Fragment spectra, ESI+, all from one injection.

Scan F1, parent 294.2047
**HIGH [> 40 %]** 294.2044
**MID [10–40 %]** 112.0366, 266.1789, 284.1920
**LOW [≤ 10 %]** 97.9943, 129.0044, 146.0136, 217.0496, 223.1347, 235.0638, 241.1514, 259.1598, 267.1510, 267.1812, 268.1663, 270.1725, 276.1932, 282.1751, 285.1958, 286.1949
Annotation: [M+Na]+ of C15H29NO3; probably N-Dodecanoyl-N-methylglycine, CCCCCCCCCCCC(=O)N(C)CC(=O)O or a near isomer. It comes off at 375 s.

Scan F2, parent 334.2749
**HIGH [> 40 %]** 334.2751 [C21H36NO2+ precursor]
**MID [10–40 %]** 80.0506 [C5H6N+]
**LOW [≤ 10 %]** 81.0518
Annotation: The ion is C21H36NO2+. A better scan would help confirm this. It comes off at 310 s.

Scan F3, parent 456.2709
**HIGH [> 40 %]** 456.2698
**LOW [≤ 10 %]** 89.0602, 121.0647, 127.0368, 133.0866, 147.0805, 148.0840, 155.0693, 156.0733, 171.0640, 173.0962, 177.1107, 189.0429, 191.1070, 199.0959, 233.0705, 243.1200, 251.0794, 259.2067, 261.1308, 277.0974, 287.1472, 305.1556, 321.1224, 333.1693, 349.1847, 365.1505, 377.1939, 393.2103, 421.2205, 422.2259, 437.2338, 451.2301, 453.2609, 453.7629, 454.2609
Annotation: By mass alone: 133.0866 C6H13O3+, 89.0602 C4H9O2+. Commonly read as 133.0866 (polyethylene glycol unit), 89.0602 (polyethylene glycol unit), though other structures fit. No confident formula. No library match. It comes off at 369 s.

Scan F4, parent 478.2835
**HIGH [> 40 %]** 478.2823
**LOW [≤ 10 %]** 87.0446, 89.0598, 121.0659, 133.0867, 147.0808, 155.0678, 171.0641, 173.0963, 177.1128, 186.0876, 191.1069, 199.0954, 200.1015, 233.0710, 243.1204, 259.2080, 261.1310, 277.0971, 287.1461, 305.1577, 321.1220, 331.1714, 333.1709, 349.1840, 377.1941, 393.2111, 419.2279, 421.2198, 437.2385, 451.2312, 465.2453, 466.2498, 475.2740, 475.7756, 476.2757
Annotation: By mass alone: 133.0867 C6H13O3+, 89.0598 C4H9O2+, 87.0446 C4H7O2+. Commonly read as 133.0867 (polyethylene glycol unit), 89.0598 (polyethylene glycol unit), though other structures fit. No confident formula. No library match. It comes off at 369 s.

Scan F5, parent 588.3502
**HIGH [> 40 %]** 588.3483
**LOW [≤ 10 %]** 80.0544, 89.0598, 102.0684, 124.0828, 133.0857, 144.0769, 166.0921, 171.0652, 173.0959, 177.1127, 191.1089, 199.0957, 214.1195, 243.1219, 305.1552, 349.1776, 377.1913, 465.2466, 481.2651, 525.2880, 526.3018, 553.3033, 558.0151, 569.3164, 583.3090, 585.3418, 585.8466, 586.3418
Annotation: By mass alone: 144.0769 C5H10N3O2+, 89.0598 C4H9O2+. Commonly read as 89.0598 (polyethylene glycol unit), though other structures fit. No confident formula. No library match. It comes off at 372 s.

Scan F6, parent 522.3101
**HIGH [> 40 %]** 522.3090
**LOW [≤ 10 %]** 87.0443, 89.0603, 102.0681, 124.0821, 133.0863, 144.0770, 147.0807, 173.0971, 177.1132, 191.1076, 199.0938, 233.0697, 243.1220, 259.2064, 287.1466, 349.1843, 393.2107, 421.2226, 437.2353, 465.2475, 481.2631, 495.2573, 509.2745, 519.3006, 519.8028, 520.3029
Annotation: By mass alone: 144.0770 C5H10N3O2+, 133.0863 C6H13O3+, 89.0603 C4H9O2+, 87.0443 C4H7O2+. Commonly read as 133.0863 (polyethylene glycol unit), 89.0603 (polyethylene glycol unit), though other structures fit. No confident formula. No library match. It comes off at 370 s.

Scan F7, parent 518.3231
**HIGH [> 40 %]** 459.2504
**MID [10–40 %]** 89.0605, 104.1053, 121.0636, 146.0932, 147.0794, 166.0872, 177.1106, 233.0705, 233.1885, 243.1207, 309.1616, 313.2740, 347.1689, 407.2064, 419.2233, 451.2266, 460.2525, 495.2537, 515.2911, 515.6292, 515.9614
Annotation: Likely the lipid LPC 16:0 (C24H50NO7P, [M+Na]+). It comes off at 392 s.

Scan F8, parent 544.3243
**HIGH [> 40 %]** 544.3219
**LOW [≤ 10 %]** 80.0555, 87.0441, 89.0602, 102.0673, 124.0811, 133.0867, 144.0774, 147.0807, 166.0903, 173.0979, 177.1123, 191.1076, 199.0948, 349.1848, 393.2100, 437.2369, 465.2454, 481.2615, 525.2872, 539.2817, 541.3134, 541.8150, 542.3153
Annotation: By mass alone: 144.0774 C5H10N3O2+, 133.0867 C6H13O3+, 89.0602 C4H9O2+, 87.0441 C4H7O2+. Commonly read as 133.0867 (polyethylene glycol unit), 89.0602 (polyethylene glycol unit), though other structures fit. No confident formula. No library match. It comes off at 371 s.

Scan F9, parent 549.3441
**HIGH [> 40 %]** 299.1765 [C18H23N2O2+], 300.1842 [C18H24N2O2+•]
**MID [10–40 %]** 301.1886, 424.2594 [C25H34N3O3+], 425.2671 [C25H35N3O3+•], 549.3415 [C32H45N4O4+ precursor]
**LOW [≤ 10 %]** 426.2704
Annotation: Ion C32H45N4O4+, likely [M+H]+ of C32H44N4O4; structure open. A better scan would help confirm this. It comes off at 273 s.

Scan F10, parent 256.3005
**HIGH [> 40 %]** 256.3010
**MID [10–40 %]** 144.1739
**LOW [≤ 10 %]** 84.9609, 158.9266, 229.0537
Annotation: Ion formula probably C17H38N+. It comes off at 331 s.

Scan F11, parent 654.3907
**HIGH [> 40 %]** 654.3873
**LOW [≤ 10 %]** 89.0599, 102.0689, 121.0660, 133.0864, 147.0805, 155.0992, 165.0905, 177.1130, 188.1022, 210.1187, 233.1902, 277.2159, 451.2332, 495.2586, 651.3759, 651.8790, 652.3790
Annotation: By mass alone: 133.0864 C6H13O3+, 89.0599 C4H9O2+. Commonly read as 133.0864 (polyethylene glycol unit), 89.0599 (polyethylene glycol unit), though other structures fit. No confident formula. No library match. It comes off at 392 s.

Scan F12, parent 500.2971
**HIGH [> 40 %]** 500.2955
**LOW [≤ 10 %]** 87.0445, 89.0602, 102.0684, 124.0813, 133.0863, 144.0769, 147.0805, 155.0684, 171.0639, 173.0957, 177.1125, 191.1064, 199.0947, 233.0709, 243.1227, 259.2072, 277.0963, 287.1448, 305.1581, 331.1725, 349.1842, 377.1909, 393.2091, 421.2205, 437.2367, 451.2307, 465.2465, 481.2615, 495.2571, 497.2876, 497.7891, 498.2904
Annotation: By mass alone: 144.0769 C5H10N3O2+, 133.0863 C6H13O3+, 89.0602 C4H9O2+, 87.0445 C4H7O2+. Commonly read as 133.0863 (polyethylene glycol unit), 89.0602 (polyethylene glycol unit), though other structures fit. No confident formula. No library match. It comes off at 369 s.

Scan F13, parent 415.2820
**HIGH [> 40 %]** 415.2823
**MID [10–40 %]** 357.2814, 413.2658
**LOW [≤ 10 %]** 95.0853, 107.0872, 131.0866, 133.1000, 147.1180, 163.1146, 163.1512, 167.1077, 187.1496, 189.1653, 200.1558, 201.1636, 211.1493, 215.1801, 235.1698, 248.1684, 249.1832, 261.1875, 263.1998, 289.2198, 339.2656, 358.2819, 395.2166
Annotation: Ion formula probably C24H40NaO4+. A better scan would help confirm this. It comes off at 355 s.

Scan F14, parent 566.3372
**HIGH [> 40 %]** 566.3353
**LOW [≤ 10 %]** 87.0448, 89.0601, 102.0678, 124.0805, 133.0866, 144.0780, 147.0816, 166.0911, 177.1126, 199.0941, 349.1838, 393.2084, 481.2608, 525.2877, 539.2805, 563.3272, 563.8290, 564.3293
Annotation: By mass alone: 133.0866 C6H13O3+, 89.0601 C4H9O2+, 87.0448 C4H7O2+. Commonly read as 133.0866 (polyethylene glycol unit), 89.0601 (polyethylene glycol unit), though other structures fit. No confident formula. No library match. It comes off at 371 s.

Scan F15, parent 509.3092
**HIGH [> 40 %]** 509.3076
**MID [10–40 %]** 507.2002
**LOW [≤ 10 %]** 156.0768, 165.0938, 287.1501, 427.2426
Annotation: Ion formula probably C26H46NaO8+. This ion alone may not settle the call. It comes off at 364 s.

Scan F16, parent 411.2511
**HIGH [> 40 %]** 119.0857 [C9H11+]
**MID [10–40 %]** 107.0858 [C8H11+], 135.0809 [C9H11O+]
**LOW [≤ 10 %]** 133.0625 [C7H10NaO+], 411.2467
Annotation: Ion formula probably C24H36NaO4+. A better scan would help confirm this. It comes off at 342 s.

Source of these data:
Sample origin: Homo sapiens
MS platform: maXis
Preparation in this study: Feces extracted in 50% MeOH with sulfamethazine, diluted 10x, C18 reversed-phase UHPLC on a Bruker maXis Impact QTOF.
Material: feces
Clinical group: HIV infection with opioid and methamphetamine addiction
Method: C18 RP-UHPLC, Bruker maXis Impact
Extract: 50% methanol
Treatment: no buffer
Study: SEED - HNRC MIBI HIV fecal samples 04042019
Keywords: CMI, SEED, HIV, fecal, Human
